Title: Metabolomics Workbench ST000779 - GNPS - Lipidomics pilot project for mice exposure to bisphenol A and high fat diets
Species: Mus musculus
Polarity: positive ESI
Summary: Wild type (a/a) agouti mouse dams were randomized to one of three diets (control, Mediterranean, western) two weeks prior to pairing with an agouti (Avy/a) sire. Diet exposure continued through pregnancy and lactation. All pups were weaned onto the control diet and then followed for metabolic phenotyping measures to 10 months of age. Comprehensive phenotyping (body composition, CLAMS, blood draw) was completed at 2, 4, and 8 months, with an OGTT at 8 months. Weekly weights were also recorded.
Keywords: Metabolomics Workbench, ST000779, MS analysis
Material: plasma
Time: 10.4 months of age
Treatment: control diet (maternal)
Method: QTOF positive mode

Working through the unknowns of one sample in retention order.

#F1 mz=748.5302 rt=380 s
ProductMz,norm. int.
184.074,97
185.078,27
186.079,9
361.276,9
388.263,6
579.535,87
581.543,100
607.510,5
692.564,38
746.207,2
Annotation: Best ion formula, uncertain: C43H75NO7P+.
Annotated peaks: 607.510: C41H67O3+; 579.535: C37H71O4+; 361.276: C23H37O3+; 184.074: C5H15NO4P+

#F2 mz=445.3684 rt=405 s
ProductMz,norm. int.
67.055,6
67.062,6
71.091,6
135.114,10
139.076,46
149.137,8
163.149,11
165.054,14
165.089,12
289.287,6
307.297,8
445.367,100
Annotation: The ion is C29H49O3+. A better scan would help confirm this.

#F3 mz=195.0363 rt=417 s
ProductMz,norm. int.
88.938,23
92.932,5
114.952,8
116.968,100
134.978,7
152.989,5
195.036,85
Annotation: Reads as inorganic or metal-containing ion.

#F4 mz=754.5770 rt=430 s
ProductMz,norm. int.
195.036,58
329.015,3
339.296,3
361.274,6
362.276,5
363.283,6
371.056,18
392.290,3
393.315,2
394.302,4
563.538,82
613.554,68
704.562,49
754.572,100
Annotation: Best ion formula, uncertain: C43H81NO7P+.

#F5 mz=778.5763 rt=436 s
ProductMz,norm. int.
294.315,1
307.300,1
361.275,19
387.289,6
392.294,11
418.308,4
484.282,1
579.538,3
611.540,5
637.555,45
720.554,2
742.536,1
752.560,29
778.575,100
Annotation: The ion is C45H81NO7P+. Likely class: Glycerophospholipids.
Annotated peaks: 778.575: precursor; 752.560: C43H79NO7P+ loss of C2H2; 611.540: C41H71O3+; 579.538: C37H71O4+; 418.308: C22H45NO4P+; 387.289: C25H39O3+; 361.275: C23H37O3+

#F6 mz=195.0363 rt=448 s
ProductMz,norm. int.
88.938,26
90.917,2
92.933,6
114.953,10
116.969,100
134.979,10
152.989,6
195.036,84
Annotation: Reads as inorganic or metal-containing ion.

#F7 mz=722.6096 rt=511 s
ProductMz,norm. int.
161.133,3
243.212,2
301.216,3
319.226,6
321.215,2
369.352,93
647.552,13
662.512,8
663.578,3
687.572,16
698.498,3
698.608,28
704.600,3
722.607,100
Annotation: Likely the lipid CE 20:4;O2 (C47H76O4, [M+NH4]+).
Annotated peaks: 722.607: precursor; 687.572: C47H75O3+ loss of H2O + NH3; 369.352: C27H45+; 319.226: C20H31O3+

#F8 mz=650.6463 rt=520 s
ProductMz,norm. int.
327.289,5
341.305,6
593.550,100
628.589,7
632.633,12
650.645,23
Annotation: Best ion formula, uncertain: C42H84NO3+. Some main peaks are unassigned, so the spectrum may be mixed.
